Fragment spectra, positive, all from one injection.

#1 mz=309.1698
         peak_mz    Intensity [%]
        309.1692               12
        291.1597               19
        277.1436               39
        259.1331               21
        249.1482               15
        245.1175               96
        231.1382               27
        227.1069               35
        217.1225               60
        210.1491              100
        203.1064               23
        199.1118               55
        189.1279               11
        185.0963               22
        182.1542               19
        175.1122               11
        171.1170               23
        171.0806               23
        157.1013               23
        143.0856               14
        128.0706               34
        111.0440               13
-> Composition C17H25O5+; not identified further. Elutes at 474 s.
Peak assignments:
  m/z 309.1692 C17H25O5+ precursor
  m/z 291.1597 C17H23O4+ (H2O lost)
  m/z 277.1436 C16H21O4+ (CH4O lost)
  m/z 259.1331 C16H19O3+ (CH6O2 lost)
  m/z 249.1482 C15H21O3+ (C2H4O2 lost)
  m/z 245.1175 C15H17O3+ (C2H8O2 lost)
  m/z 231.1382 C15H19O2+ (C2H6O3 lost)
  m/z 227.1069 C15H15O2+ (C2H10O3 lost)
  m/z 217.1225 C14H17O2+ (C3H8O3 lost)
  m/z 203.1064 C13H15O2+ (C4H10O3 lost)
  m/z 199.1118 C14H15O+ (C3H10O4 lost)
  m/z 189.1279 C13H17O+ (C4H8O4 lost)
  m/z 175.1122 C12H15O+ (C5H10O4 lost)
  m/z 171.1170 C13H15+ (C4H10O5 lost)
  m/z 157.1013 C12H13+ (C5H12O5 lost)
  m/z 143.0856 C11H11+ (C6H14O5 lost)
  m/z 111.0440 C6H7O2+ (C11H18O3 lost)

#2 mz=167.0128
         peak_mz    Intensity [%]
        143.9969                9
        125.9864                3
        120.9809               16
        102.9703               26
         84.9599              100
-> Likely inorganic or metal-containing ion. Elutes at 476 s.

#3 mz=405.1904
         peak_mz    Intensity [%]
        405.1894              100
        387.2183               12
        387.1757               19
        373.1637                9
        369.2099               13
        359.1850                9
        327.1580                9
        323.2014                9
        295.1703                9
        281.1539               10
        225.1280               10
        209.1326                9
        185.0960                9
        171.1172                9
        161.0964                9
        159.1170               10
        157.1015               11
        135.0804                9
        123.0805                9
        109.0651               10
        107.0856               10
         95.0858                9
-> Likely formula C22H28O7 ([M+H]+, ion C22H29O7+). Class: Prenol lipids. Elutes at 478 s.
Peak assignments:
  m/z 405.1894 C22H29O7+ precursor
  m/z 373.1637 C21H25O6+ (CH4O lost)
  m/z 359.1850 C21H27O5+ (CH2O2 lost)
  m/z 295.1703 C20H23O2+ (C2H6O5 lost)
  m/z 281.1539 C19H21O2+ (C3H8O5 lost)
  m/z 225.1280 C16H17O+ (C6H12O6 lost)
  m/z 209.1326 C16H17+ (C6H12O7 lost)
  m/z 185.0960 C13H13O+
  m/z 171.1172 C13H15+
  m/z 161.0964 C11H13O+
  m/z 159.1170 C12H15+
  m/z 157.1015 C12H13+
  m/z 135.0804 C9H11O+
  m/z 123.0805 C8H11O+
  m/z 109.0651 C7H9O+
  m/z 107.0856 C8H11+
  m/z 95.0858 C7H11+

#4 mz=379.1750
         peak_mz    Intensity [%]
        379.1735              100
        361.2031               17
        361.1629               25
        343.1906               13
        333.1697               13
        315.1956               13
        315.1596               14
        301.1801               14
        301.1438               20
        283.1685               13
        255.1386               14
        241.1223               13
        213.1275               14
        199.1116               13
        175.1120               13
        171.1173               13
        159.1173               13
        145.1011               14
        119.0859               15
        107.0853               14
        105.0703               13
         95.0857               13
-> Likely formula C20H26O7 ([M+H]+, ion C20H27O7+). Elutes at 478 s.
Peak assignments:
  m/z 379.1735 C20H27O7+ precursor
  m/z 333.1697 C19H25O5+ (CH2O2 lost)
  m/z 315.1596 C19H23O4+ (CH2O2 + H2O lost)
  m/z 301.1801 C19H25O3+ (CH2O4 lost)
  m/z 301.1438 C18H21O4+ (C2H6O3 lost)
  m/z 283.1685 C19H23O2+ (CH4O5 lost)
  m/z 255.1386 C17H19O2+ (C3H8O5 lost)
  m/z 241.1223 C16H17O2+ (C4H10O5 lost)
  m/z 213.1275 C15H17O+ (C5H10O6 lost)
  m/z 199.1116 C14H15O+ (C6H12O6 lost)
  m/z 175.1120 C12H15O+
  m/z 171.1173 C13H15+
  m/z 159.1173 C12H15+
  m/z 145.1011 C11H13+
  m/z 119.0859 C9H11+
  m/z 107.0853 C8H11+
  m/z 105.0703 C8H9+
  m/z 95.0857 C7H11+

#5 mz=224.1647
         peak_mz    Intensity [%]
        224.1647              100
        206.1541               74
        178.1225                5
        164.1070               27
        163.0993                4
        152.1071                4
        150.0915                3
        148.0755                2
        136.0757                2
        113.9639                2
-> Likely formula C13H21NO2 ([M+H]+, ion C13H22NO2+). Elutes at 479 s.
Peak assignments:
  m/z 224.1647 C13H22NO2+ precursor
  m/z 206.1541 C13H20NO+ (H2O lost)
  m/z 178.1225 C11H16NO+ (C2H6O lost)
  m/z 164.1070 C10H14NO+ (C3H8O lost)
  m/z 152.1071 C9H14NO+ (C4H8O lost)
  m/z 150.0915 C9H12NO+ (C4H10O lost)

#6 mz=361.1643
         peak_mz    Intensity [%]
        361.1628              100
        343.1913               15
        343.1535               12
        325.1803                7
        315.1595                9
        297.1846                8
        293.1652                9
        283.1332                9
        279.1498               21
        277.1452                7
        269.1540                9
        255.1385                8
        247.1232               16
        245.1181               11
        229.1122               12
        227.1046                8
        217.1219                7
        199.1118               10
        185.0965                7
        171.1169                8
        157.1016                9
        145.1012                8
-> Composition C20H25O6+; not identified further. Elutes at 479 s.
Peak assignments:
  m/z 361.1628 C20H25O6+ precursor
  m/z 343.1535 C20H23O5+ (H2O lost)
  m/z 315.1595 C19H23O4+ (CH2O2 lost)
  m/z 283.1332 C18H19O3+ (C2H6O3 lost)
  m/z 269.1540 C18H21O2+ (C2H4O4 lost)
  m/z 255.1385 C17H19O2+ (C3H6O4 lost)
  m/z 245.1181 C15H17O3+ (C5H8O3 lost)
  m/z 217.1219 C14H17O2+ (C6H8O4 lost)
  m/z 199.1118 C14H15O+ (C6H10O5 lost)
  m/z 185.0965 C13H13O+ (C7H12O5 lost)
  m/z 171.1169 C13H15+ (C7H10O6 lost)
  m/z 157.1016 C12H13+
  m/z 145.1012 C11H13+

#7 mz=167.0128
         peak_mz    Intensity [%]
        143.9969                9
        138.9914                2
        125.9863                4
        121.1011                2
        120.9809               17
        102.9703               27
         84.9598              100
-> Likely inorganic or metal-containing ion. Elutes at 482 s.

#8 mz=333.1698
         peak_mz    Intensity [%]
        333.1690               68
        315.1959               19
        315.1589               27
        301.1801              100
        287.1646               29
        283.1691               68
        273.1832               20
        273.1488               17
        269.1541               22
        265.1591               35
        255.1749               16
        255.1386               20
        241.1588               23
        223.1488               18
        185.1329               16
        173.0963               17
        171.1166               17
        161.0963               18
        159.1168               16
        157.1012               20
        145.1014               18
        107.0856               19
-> Composition C19H25O5+; not identified further. Elutes at 484 s.
Peak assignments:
  m/z 333.1690 C19H25O5+ precursor
  m/z 315.1589 C19H23O4+ (H2O lost)
  m/z 287.1646 C18H23O3+ (CH2O2 lost)
  m/z 273.1488 C17H21O3+ (C2H4O2 lost)
  m/z 269.1541 C18H21O2+ (CH2O2 + H2O lost)
  m/z 255.1749 C18H23O+ (CH2O4 lost)
  m/z 255.1386 C17H19O2+ (C2H6O3 lost)
  m/z 241.1588 C17H21O+ (C2H4O4 lost)
  m/z 223.1488 C17H19+ (C2H6O5 lost)
  m/z 185.1329 C14H17+ (C5H8O5 lost)
  m/z 173.0963 C12H13O+ (C7H12O4 lost)
  m/z 171.1166 C13H15+ (C6H10O5 lost)
  m/z 161.0963 C11H13O+ (C8H12O4 lost)
  m/z 159.1168 C12H15+ (C7H10O5 lost)
  m/z 157.1012 C12H13+ (C7H12O5 lost)
  m/z 145.1014 C11H13+ (C8H12O5 lost)
  m/z 107.0856 C8H11+

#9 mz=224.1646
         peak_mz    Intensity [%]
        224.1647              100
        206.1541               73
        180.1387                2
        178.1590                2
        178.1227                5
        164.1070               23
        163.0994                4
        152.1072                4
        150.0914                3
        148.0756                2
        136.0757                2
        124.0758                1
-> Likely formula C13H21NO2 ([M+H]+, ion C13H22NO2+). Elutes at 485 s.
Peak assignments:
  m/z 224.1647 C13H22NO2+ precursor
  m/z 206.1541 C13H20NO+ (H2O lost)
  m/z 178.1227 C11H16NO+ (C2H6O lost)
  m/z 164.1070 C10H14NO+ (C3H8O lost)
  m/z 152.1072 C9H14NO+ (C4H8O lost)
  m/z 150.0914 C9H12NO+ (C4H10O lost)

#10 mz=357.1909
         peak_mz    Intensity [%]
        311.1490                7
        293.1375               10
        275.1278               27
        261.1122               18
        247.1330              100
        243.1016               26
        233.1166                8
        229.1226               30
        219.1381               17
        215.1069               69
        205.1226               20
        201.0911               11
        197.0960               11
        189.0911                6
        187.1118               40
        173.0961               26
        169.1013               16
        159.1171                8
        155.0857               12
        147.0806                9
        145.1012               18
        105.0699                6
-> Likely formula C18H28O7 ([M+H]+, ion C18H29O7+). Elutes at 488 s.
Peak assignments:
  m/z 311.1490 C16H23O6+ (C2H6O lost)
  m/z 293.1375 C16H21O5+ (C2H8O2 lost)
  m/z 275.1278 C16H19O4+ (C2H10O3 lost)
  m/z 261.1122 C15H17O4+ (C3H12O3 lost)
  m/z 247.1330 C15H19O3+ (C3H10O4 lost)
  m/z 243.1016 C15H15O3+ (C3H14O4 lost)
  m/z 229.1226 C15H17O2+ (C3H12O5 lost)
  m/z 219.1381 C14H19O2+ (C4H10O5 lost)
  m/z 205.1226 C13H17O2+ (C5H12O5 lost)
  m/z 189.0911 C12H13O2+ (C6H16O5 lost)
  m/z 187.1118 C13H15O+ (C5H14O6 lost)
  m/z 173.0961 C12H13O+ (C6H16O6 lost)
  m/z 169.1013 C13H13+ (C5H16O7 lost)
  m/z 159.1171 C12H15+ (C6H14O7 lost)
  m/z 155.0857 C12H11+
  m/z 147.0806 C10H11O+
  m/z 145.1012 C11H13+
  m/z 105.0699 C8H9+

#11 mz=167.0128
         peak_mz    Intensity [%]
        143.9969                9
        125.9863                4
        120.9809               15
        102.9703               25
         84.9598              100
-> Likely inorganic or metal-containing ion. Elutes at 488 s.

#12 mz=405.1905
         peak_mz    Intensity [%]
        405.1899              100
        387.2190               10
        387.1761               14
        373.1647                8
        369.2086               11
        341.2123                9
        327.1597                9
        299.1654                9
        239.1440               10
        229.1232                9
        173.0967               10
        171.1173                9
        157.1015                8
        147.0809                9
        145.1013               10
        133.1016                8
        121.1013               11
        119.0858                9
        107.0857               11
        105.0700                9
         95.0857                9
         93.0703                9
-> Composition C22H29O7+; not identified further. Elutes at 490 s.
Peak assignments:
  m/z 405.1899 C22H29O7+ precursor
  m/z 373.1647 C21H25O6+ (CH4O lost)
  m/z 327.1597 C20H23O4+ (C2H6O3 lost)
  m/z 299.1654 C19H23O3+ (C3H6O4 lost)
  m/z 239.1440 C17H19O+ (C5H10O6 lost)
  m/z 229.1232 C15H17O2+ (C7H12O5 lost)
  m/z 173.0967 C12H13O+
  m/z 171.1173 C13H15+
  m/z 157.1015 C12H13+
  m/z 147.0809 C10H11O+
  m/z 145.1013 C11H13+
  m/z 133.1016 C10H13+
  m/z 121.1013 C9H13+
  m/z 119.0858 C9H11+
  m/z 107.0857 C8H11+
  m/z 105.0700 C8H9+
  m/z 95.0857 C7H11+
  m/z 93.0703 C7H9+

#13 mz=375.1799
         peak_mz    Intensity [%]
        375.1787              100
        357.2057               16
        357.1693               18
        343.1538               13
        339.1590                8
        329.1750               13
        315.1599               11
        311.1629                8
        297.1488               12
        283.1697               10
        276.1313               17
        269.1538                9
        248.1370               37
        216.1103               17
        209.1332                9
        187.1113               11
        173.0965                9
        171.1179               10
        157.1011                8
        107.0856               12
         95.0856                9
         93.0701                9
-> Tentative composition C21H27O6+. Elutes at 492 s.
Peak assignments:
  m/z 375.1787 C21H27O6+ precursor
  m/z 357.1693 C21H25O5+ (H2O lost)
  m/z 343.1538 C20H23O5+ (CH4O lost)
  m/z 339.1590 C21H23O4+ (2 H2O lost)
  m/z 329.1750 C20H25O4+ (CH2O2 lost)
  m/z 315.1599 C19H23O4+ (C2H4O2 lost)
  m/z 297.1488 C19H21O3+ (C2H6O3 lost)
  m/z 283.1697 C19H23O2+ (C2H4O4 lost)
  m/z 269.1538 C18H21O2+ (C3H6O4 lost)
  m/z 209.1332 C16H17+ (C5H10O6 lost)
  m/z 187.1113 C13H15O+ (C8H12O5 lost)
  m/z 173.0965 C12H13O+
  m/z 171.1179 C13H15+
  m/z 157.1011 C12H13+
  m/z 107.0856 C8H11+
  m/z 95.0856 C7H11+
  m/z 93.0701 C7H9+

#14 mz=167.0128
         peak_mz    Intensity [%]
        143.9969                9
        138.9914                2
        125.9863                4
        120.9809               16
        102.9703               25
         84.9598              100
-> Likely inorganic or metal-containing ion. Elutes at 495 s.

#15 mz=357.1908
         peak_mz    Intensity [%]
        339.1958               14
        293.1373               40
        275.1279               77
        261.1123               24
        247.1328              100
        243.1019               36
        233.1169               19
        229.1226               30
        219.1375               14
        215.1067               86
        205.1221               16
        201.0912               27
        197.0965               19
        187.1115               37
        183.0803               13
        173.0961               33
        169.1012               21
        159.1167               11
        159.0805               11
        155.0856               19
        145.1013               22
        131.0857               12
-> Likely formula C18H28O7 ([M+H]+, ion C18H29O7+). Elutes at 495 s.
Peak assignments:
  m/z 275.1279 C16H19O4+ (C2H10O3 lost)
  m/z 261.1123 C15H17O4+ (C3H12O3 lost)
  m/z 247.1328 C15H19O3+ (C3H10O4 lost)
  m/z 243.1019 C15H15O3+ (C3H14O4 lost)
  m/z 229.1226 C15H17O2+ (C3H12O5 lost)
  m/z 219.1375 C14H19O2+ (C4H10O5 lost)
  m/z 205.1221 C13H17O2+ (C5H12O5 lost)
  m/z 187.1115 C13H15O+ (C5H14O6 lost)
  m/z 183.0803 C13H11O+ (C5H18O6 lost)
  m/z 173.0961 C12H13O+ (C6H16O6 lost)
  m/z 169.1012 C13H13+ (C5H16O7 lost)
  m/z 159.1167 C12H15+ (C6H14O7 lost)
  m/z 159.0805 C11H11O+ (C7H18O6 lost)
  m/z 155.0856 C12H11+
  m/z 145.1013 C11H13+
  m/z 131.0857 C10H11+

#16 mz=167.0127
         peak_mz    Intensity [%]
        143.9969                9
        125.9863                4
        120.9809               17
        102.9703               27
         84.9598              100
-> Likely inorganic or metal-containing ion. Elutes at 501 s.

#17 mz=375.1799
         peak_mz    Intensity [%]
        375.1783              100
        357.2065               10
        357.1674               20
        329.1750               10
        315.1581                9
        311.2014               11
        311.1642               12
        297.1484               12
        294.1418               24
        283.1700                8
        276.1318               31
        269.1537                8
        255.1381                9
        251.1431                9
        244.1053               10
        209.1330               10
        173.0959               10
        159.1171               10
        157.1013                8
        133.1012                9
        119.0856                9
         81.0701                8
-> Tentative composition C21H27O6+. Elutes at 501 s.
Peak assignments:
  m/z 375.1783 C21H27O6+ precursor
  m/z 329.1750 C20H25O4+ (CH2O2 lost)
  m/z 311.1642 C20H23O3+ (CH2O2 + H2O lost)
  m/z 297.1484 C19H21O3+ (C2H6O3 lost)
  m/z 283.1700 C19H23O2+ (C2H4O4 lost)
  m/z 269.1537 C18H21O2+ (C3H6O4 lost)
  m/z 255.1381 C17H19O2+ (C4H8O4 lost)
  m/z 251.1431 C18H19O+ (C3H8O5 lost)
  m/z 209.1330 C16H17+ (C5H10O6 lost)
  m/z 173.0959 C12H13O+
  m/z 159.1171 C12H15+
  m/z 157.1013 C12H13+
  m/z 133.1012 C10H13+
  m/z 119.0856 C9H11+
  m/z 81.0701 C6H9+

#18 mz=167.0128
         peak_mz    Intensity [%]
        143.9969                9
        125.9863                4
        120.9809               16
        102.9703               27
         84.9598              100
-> Likely inorganic or metal-containing ion. Elutes at 507 s.

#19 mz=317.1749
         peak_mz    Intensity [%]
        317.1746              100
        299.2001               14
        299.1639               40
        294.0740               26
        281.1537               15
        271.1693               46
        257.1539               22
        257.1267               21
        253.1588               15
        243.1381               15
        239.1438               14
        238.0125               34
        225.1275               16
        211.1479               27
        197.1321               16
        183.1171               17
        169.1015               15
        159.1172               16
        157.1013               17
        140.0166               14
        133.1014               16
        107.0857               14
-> Likely formula C19H24O4 ([M+H]+, ion C19H25O4+). Elutes at 508 s.
Peak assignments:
  m/z 317.1746 C19H25O4+ precursor
  m/z 299.1639 C19H23O3+ (H2O lost)
  m/z 281.1537 C19H21O2+ (2 H2O lost)
  m/z 271.1693 C18H23O2+ (CH2O2 lost)
  m/z 257.1539 C17H21O2+ (C2H4O2 lost)
  m/z 253.1588 C18H21O+ (CH2O2 + H2O lost)
  m/z 243.1381 C16H19O2+ (C3H6O2 lost)
  m/z 239.1438 C17H19O+ (C2H6O3 lost)
  m/z 225.1275 C16H17O+ (C3H8O3 lost)
  m/z 211.1479 C16H19+ (C3H6O4 lost)
  m/z 197.1321 C15H17+ (C4H8O4 lost)
  m/z 183.1171 C14H15+ (C5H10O4 lost)
  m/z 169.1015 C13H13+ (C6H12O4 lost)
  m/z 159.1172 C12H15+ (C7H10O4 lost)
  m/z 157.1013 C12H13+ (C7H12O4 lost)
  m/z 133.1014 C10H13+ (C9H12O4 lost)
  m/z 107.0857 C8H11+

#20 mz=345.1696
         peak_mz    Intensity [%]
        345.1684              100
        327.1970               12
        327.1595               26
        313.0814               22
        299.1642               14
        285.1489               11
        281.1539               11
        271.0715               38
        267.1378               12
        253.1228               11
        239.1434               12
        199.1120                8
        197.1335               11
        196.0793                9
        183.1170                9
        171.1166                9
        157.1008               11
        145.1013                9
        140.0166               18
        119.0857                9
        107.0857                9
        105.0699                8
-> Composition C20H25O5+; not identified further. Elutes at 509 s.
Peak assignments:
  m/z 345.1684 C20H25O5+ precursor
  m/z 327.1595 C20H23O4+ (H2O lost)
  m/z 299.1642 C19H23O3+ (CH2O2 lost)
  m/z 285.1489 C18H21O3+ (C2H4O2 lost)
  m/z 281.1539 C19H21O2+ (CH2O2 + H2O lost)
  m/z 267.1378 C18H19O2+ (C2H6O3 lost)
  m/z 253.1228 C17H17O2+ (C3H8O3 lost)
  m/z 239.1434 C17H19O+ (C3H6O4 lost)
  m/z 199.1120 C14H15O+ (C6H10O4 lost)
  m/z 197.1335 C15H17+ (C5H8O5 lost)
  m/z 183.1170 C14H15+ (C6H10O5 lost)
  m/z 171.1166 C13H15+ (C7H10O5 lost)
  m/z 157.1008 C12H13+ (C8H12O5 lost)
  m/z 145.1013 C11H13+
  m/z 119.0857 C9H11+
  m/z 107.0857 C8H11+
  m/z 105.0699 C8H9+

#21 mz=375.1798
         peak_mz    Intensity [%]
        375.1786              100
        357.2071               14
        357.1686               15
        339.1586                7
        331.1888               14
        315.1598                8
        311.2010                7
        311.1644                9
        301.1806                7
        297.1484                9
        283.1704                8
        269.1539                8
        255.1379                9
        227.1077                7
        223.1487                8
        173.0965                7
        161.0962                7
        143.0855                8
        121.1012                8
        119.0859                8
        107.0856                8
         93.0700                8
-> Tentative composition C21H27O6+. Elutes at 510 s.
Peak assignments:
  m/z 375.1786 C21H27O6+ precursor
  m/z 339.1586 C21H23O4+ (2 H2O lost)
  m/z 315.1598 C19H23O4+ (C2H4O2 lost)
  m/z 311.1644 C20H23O3+ (CH2O2 + H2O lost)
  m/z 301.1806 C19H25O3+ (C2H2O3 lost)
  m/z 297.1484 C19H21O3+ (C2H6O3 lost)
  m/z 283.1704 C19H23O2+ (C2H4O4 lost)
  m/z 269.1539 C18H21O2+ (C3H6O4 lost)
  m/z 255.1379 C17H19O2+ (C4H8O4 lost)
  m/z 227.1077 C15H15O2+ (C6H12O4 lost)
  m/z 223.1487 C17H19+ (C4H8O6 lost)
  m/z 173.0965 C12H13O+
  m/z 161.0962 C11H13O+
  m/z 143.0855 C11H11+
  m/z 121.1012 C9H13+
  m/z 119.0859 C9H11+
  m/z 107.0856 C8H11+
  m/z 93.0700 C7H9+

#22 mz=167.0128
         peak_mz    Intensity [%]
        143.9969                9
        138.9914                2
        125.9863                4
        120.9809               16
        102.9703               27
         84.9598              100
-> Likely inorganic or metal-containing ion. Elutes at 513 s.

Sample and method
Source given for the study: environmental samples
Acquired on: Q Exactive
Preparation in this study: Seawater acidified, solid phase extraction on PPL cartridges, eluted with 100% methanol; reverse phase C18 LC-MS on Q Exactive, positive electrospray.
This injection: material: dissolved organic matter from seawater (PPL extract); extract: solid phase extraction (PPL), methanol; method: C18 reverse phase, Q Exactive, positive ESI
Project: Lab ETNP 2017 and 2018
Repository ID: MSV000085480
